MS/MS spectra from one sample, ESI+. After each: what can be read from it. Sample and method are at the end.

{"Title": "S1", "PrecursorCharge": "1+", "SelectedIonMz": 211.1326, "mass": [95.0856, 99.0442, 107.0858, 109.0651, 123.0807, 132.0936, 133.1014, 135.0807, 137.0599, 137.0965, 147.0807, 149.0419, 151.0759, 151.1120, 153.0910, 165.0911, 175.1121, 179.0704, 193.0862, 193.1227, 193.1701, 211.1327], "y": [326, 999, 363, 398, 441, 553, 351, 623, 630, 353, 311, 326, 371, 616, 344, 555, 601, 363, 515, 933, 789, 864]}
Likely formula C12H18O3 ([M+H]+, ion C12H19O3+). Confidence 0.86. Eluted at 12.0 min.
Assigned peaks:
95.0856: C7H11+
99.0442: C5H7O2+
107.0858: C8H11+
109.0651: C7H9O+
123.0807: C8H11O+ (loss of C4H8O2)
132.0936: C10H12+•
133.1014: C10H13+ (loss of C2H6O3)
135.0807: C9H11O+ (loss of C3H8O2)
137.0599: C8H9O2+ (loss of C4H10O)
137.0965: C9H13O+ (loss of C3H6O2)
147.0807: C10H11O+ (loss of C2H8O2)
151.0759: C9H11O2+ (loss of C3H8O)
151.1120: C10H15O+ (loss of C2H4O2)
153.0910: C9H13O2+ (loss of C3H6O)
165.0911: C10H13O2+ (loss of C2H6O)
175.1121: C12H15O+ (loss of 2 H2O)
193.1227: C12H17O2+ (loss of H2O)
211.1327: C12H19O3+ precursor
Possible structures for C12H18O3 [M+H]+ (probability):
Jasmonic acid, CCC=CCC1C(=O)CCC1CC(=O)O: 15%
CCC1OC2=C(CC(C)C(O)C2C)C1=O: 4%
other: 81%

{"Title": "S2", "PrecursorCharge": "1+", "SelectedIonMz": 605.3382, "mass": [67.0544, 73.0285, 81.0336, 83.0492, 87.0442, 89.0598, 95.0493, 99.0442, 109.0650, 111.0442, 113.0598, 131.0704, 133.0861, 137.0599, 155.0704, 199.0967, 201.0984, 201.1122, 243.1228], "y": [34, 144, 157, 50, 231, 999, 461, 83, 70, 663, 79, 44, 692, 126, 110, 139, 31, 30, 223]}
Formula candidates: C26H53O15+ (score 0.88, explains 98%). If right, neutral C26H52O15, [M+H]+. If C26H53O15+: peaks explained: 243.1228 C12H19O5+, 199.0967 C10H15O4+, 155.0704 C8H11O3+, 137.0599 C8H9O2+, 133.0861 C6H13O3+, 131.0704 C6H11O3+, 113.0598 C6H9O2+, 111.0442 C6H7O2+, 109.0650 C7H9O+, 99.0442 C5H7O2+, 95.0493 C6H7O+, 89.0598 C4H9O2+, 87.0442 C4H7O2+, 83.0492 C5H7O+, 81.0336 C5H5O+, 73.0285 C3H5O2+. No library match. Eluted at 12.1 min.

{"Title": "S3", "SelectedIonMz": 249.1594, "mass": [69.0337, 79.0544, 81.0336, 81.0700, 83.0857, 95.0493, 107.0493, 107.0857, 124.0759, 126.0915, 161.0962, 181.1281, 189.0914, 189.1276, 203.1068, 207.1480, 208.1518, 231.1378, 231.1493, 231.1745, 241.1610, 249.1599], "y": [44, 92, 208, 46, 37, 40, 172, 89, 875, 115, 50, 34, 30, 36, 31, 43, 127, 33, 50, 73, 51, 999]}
Ion formula probably C14H21N2O2+. Confidence 0.60. Eluted at 12.2 min.
Assigned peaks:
69.0337: C4H5O+
79.0544: C6H7+
81.0336: C5H5O+
81.0700: C6H9+
83.0857: C6H11+
95.0493: C6H7O+
107.0493: C7H7O+
107.0857: C8H11+
124.0759: C7H10NO+
126.0915: C7H12NO+
161.0962: C11H13O+ (loss of C3H8N2O)
189.1276: C13H17O+ (loss of CH4N2O)
231.1493: C14H19N2O+ (loss of H2O)
249.1599: C14H21N2O2+ precursor

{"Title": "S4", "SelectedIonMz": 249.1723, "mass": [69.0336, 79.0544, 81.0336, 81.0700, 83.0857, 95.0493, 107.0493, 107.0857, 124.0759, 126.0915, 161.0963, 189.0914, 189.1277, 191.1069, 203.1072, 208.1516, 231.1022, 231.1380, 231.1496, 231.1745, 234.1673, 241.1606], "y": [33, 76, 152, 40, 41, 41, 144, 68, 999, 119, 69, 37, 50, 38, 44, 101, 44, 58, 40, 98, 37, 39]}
Fragments with one fitting formula: 126.0915 C7H12NO+, 124.0759 C7H10NO+. Formula: undetermined. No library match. Eluted at 12.3 min.

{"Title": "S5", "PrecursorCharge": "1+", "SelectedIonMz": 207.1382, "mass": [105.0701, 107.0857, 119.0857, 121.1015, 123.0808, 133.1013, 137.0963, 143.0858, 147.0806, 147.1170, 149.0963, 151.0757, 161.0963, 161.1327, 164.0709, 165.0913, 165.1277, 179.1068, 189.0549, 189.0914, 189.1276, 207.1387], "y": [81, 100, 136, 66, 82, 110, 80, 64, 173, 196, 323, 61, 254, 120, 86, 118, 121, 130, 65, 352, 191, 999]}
Composition C13H19O2+; not identified further. Confidence 1.00. Eluted at 12.4 min.
Assigned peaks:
105.0701: C8H9+
107.0857: C8H11+
119.0857: C9H11+ (loss of C4H8O2)
121.1015: C9H13+ (loss of C4H6O2)
123.0808: C8H11O+ (loss of C5H8O)
133.1013: C10H13+ (loss of C3H6O2)
137.0963: C9H13O+ (loss of C4H6O)
143.0858: C11H11+ (loss of C2H8O2)
147.0806: C10H11O+ (loss of C3H8O)
147.1170: C11H15+ (loss of C2H4O2)
149.0963: C10H13O+ (loss of C3H6O)
151.0757: C9H11O2+ (loss of C4H8)
161.0963: C11H13O+ (loss of C2H6O)
161.1327: C12H17+ (loss of CH2O2)
165.0913: C10H13O2+ (loss of C3H6)
165.1277: C11H17O+ (loss of C2H2O)
179.1068: C11H15O2+ (loss of C2H4)
189.1276: C13H17O+ (loss of H2O)
207.1387: C13H19O2+ precursor

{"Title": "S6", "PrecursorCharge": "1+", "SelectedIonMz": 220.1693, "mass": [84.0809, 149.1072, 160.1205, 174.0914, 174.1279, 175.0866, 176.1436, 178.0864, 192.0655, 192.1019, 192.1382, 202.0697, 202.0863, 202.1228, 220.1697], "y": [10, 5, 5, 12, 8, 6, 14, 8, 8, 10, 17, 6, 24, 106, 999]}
Losses from the precursor: C2H4 to 192.1382. Fragments with one fitting formula: 174.1279 C12H16N+, 84.0809 C5H10N+. Formula: undetermined. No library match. Eluted at 12.8 min.

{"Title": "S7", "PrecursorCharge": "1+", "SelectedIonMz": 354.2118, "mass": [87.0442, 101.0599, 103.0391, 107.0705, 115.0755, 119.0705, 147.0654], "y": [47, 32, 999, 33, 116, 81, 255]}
Likely formula C15H28O8 ([M+NH4]+, ion C15H32NO8+). Confidence 0.77. Eluted at 13.1 min.
Assigned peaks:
87.0442: C4H7O2+
103.0391: C4H7O3+
115.0755: C6H11O2+
119.0705: C5H11O3+
147.0654: C6H11O4+

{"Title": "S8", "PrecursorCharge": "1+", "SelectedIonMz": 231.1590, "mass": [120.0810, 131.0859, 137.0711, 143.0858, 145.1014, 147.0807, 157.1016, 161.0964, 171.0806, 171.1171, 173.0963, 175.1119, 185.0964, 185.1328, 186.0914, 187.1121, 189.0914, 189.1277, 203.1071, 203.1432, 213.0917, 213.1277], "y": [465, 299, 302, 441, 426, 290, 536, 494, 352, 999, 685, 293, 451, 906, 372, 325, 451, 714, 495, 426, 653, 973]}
Fragments with one fitting formula: 120.0810 C8H10N+. Commonly read as 120.0810 (phenylalanine immonium), though other structures fit. Formula: undetermined. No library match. Eluted at 13.2 min.

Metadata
Mass spectrometer: Q Exactive HF
Extract: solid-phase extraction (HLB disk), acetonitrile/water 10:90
Method: LC-HRMS Q Exactive HF, positive mode
Setting: river, Luxembourg monitoring
Material: river surface water
Data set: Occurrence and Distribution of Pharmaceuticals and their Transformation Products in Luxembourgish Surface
